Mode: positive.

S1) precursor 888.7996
Very strong (> 60 %): m/z 590.5614, 602.5526 [C39H72NO3+], 589.5730, 592.5439, 872.8002
Strong (25–60 %): m/z 601.5408 [C36H73O6+], 591.5637, 604.5364
Medium (5–25 %): m/z 603.5540, 854.8065, 871.9518
Result: Tentative composition C56H106NO6+. Observed at 27.8 min.

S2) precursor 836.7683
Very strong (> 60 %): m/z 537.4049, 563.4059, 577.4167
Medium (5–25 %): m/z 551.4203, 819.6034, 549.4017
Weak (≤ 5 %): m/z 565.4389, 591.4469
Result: Ion formula C52H102NO6+; adduct and structure open. This scan alone may not settle the call. Much of the strong signal is not assigned to this ion. Observed at 27.9 min.

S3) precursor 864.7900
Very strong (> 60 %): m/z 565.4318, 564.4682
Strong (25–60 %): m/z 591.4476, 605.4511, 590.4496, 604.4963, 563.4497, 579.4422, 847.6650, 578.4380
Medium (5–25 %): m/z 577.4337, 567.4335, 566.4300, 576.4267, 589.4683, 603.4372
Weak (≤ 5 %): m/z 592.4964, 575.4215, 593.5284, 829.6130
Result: Tentative composition C54H104NO6+. The selected precursor is its M+2 isotope peak. Observed at 27.9 min.

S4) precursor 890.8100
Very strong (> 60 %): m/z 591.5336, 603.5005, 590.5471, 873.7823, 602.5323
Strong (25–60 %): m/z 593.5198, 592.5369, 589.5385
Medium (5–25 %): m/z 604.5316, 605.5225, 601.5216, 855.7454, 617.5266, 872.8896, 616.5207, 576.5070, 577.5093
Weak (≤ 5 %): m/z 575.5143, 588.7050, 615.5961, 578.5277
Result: Tentative composition C56H106NO6+. The selected precursor is its M+2 isotope peak. Observed at 27.9 min.

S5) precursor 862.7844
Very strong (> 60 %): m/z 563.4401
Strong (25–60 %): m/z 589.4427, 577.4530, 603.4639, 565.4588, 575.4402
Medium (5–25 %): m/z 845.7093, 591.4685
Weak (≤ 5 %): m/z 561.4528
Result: Ion formula C54H104NO6+; adduct and structure open. This scan alone may not settle the call. Much of the strong signal is not assigned to this ion. Observed at 28.0 min.

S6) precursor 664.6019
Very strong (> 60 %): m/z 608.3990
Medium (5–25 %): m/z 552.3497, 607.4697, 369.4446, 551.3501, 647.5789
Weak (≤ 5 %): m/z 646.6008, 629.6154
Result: Tentative composition C45H78NO2+. This scan alone may not settle the call. Much of the strong signal is not assigned to this ion. Observed at 28.0 min.

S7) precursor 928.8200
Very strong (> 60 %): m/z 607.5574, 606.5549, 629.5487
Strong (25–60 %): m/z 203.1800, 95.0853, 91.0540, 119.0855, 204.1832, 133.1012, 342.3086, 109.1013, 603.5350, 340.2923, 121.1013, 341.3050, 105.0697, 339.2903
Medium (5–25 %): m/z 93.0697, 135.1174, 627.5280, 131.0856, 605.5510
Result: Ion formula C59H108NO6+; adduct and structure open. The selected precursor is its M+2 isotope peak. Observed at 28.0 min.

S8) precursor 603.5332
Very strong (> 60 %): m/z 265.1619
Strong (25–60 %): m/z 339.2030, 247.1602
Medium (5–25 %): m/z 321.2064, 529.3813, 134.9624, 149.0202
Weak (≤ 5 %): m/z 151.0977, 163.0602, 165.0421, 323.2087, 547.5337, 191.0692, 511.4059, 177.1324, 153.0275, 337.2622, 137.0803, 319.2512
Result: Tentative composition C39H71O4+. This scan alone may not settle the call. Much of the strong signal is not assigned to this ion. Observed at 28.1 min.

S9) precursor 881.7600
Very strong (> 60 %): m/z 599.4659 [C36H64NaO5+], 625.4683
Medium (5–25 %): m/z 577.4854 [C36H65O5+], 580.5089, 603.4893, 581.4993, 579.5302, 606.4961, 607.4991
Weak (≤ 5 %): m/z 600.4598, 605.5959, 626.4667, 578.4851, 582.5061, 597.4635, 863.6523
Result: Likely formula C55H102O6 ([M+Na]+, ion C55H102NaO6+). Class: Glycerolipids. This scan alone may not settle the call. Observed at 28.2 min.

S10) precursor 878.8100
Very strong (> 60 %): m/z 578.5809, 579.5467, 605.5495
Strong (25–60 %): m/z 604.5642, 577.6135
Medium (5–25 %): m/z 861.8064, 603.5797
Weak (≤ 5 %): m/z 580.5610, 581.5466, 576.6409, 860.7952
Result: Tentative composition C55H106NO6+. The selected precursor is its M+2 isotope peak. Observed at 28.2 min.

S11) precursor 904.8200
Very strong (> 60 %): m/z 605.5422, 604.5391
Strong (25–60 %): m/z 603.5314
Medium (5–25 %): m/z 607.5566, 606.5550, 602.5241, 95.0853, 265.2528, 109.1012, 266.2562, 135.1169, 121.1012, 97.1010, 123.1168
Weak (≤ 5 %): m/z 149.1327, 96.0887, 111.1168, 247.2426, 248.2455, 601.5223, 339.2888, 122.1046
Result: Tentative composition C57H108NO6+. The selected precursor is its M+2 isotope peak. Observed at 28.2 min.

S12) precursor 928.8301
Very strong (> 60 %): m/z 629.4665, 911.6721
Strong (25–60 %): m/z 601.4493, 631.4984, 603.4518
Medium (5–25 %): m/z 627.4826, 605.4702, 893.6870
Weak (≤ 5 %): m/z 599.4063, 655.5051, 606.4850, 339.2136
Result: Ion formula C59H110NO6+; adduct and structure open. This scan alone may not settle the call. Much of the strong signal is not assigned to this ion. Observed at 28.2 min.

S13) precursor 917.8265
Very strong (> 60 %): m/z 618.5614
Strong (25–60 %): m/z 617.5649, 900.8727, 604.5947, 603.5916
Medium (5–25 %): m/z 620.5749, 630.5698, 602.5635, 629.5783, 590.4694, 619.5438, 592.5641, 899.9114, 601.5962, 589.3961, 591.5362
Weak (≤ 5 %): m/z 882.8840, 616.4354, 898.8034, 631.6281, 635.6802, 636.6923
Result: Tentative composition C57H109N2O6+. Another ion of the same compound would help confirm this. Observed at 28.2 min.

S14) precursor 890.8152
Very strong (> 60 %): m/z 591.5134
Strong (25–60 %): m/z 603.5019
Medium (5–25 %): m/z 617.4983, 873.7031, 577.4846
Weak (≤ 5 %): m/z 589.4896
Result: Ion formula C56H108NO6+; adduct and structure open. This scan alone may not settle the call. Much of the strong signal is not assigned to this ion. Observed at 28.3 min.

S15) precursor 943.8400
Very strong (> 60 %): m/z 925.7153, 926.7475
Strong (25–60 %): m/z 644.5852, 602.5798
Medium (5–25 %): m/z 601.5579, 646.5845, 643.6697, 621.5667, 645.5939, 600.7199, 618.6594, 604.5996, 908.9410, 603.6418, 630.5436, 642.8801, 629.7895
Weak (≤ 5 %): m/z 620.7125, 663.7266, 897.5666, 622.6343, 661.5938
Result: Tentative composition C59H111N2O6+. Another ion of the same compound would help confirm this. Observed at 28.3 min.

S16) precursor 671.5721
Very strong (> 60 %): m/z 303.2296 [C18H32NaO2+], 671.5748 [precursor]
Medium (5–25 %): m/z 369.3521 [C27H45+], 161.1326 [C12H17+], 147.1171 [C11H15+]
Weak (≤ 5 %): m/z 135.1171 [C10H15+], 109.1012, 149.1326, 175.1485, 95.0854, 243.2110
Result: Tentatively the lipid CE 18:2 (C45H76O2, [M+Na]+). Observed at 28.3 min.

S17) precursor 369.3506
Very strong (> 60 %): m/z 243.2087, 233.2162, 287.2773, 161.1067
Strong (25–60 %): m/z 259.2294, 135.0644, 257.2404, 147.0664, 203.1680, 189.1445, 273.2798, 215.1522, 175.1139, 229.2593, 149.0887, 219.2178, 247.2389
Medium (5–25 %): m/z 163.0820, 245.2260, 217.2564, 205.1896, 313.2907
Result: Ion formula C27H45+; adduct and structure open. This scan alone may not settle the call. Much of the strong signal is not assigned to this ion. Observed at 28.4 min.

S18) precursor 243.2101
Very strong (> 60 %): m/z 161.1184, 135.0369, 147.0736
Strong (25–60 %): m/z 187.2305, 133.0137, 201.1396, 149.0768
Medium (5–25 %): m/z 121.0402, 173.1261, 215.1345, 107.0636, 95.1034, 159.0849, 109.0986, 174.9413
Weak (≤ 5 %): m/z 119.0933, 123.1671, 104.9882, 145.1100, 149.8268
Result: Ion formula C18H27+; adduct and structure open. This scan alone may not settle the call. Much of the strong signal is not assigned to this ion. Observed at 28.4 min.

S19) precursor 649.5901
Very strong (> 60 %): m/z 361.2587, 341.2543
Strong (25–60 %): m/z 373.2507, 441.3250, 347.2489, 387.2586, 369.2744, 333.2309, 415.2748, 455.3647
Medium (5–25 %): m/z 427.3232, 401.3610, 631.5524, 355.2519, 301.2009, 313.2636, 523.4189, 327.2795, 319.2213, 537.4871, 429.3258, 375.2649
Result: Tentative composition C45H77O2+. This scan alone may not settle the call. Much of the strong signal is not assigned to this ion. Observed at 28.4 min.

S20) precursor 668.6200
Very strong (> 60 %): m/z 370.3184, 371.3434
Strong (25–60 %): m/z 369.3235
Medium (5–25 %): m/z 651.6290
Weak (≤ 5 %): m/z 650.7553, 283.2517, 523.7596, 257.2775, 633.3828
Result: Tentative composition C41H82NO5+. This scan alone may not settle the call. Much of the strong signal is not assigned to this ion. Observed at 28.5 min.

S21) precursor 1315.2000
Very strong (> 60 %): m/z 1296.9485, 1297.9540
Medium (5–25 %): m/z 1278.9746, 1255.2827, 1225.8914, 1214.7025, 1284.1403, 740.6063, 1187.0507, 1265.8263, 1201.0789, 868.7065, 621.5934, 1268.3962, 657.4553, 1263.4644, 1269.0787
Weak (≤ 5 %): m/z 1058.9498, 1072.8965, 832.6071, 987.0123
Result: Ion formula C90H156NO4+; adduct and structure open. Another ion of the same compound would help confirm this. Much of the strong signal is not assigned to this ion. Observed at 28.5 min.

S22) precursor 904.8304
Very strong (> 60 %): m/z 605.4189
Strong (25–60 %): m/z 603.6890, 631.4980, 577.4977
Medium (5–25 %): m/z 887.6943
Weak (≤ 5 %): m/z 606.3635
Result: Tentative composition C57H110NO6+. Much of the strong signal is not assigned to this ion. Observed at 28.5 min.

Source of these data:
Organism or sample type: Homo sapiens
Mass spectrometer: LTQ Velos ETD
Sample: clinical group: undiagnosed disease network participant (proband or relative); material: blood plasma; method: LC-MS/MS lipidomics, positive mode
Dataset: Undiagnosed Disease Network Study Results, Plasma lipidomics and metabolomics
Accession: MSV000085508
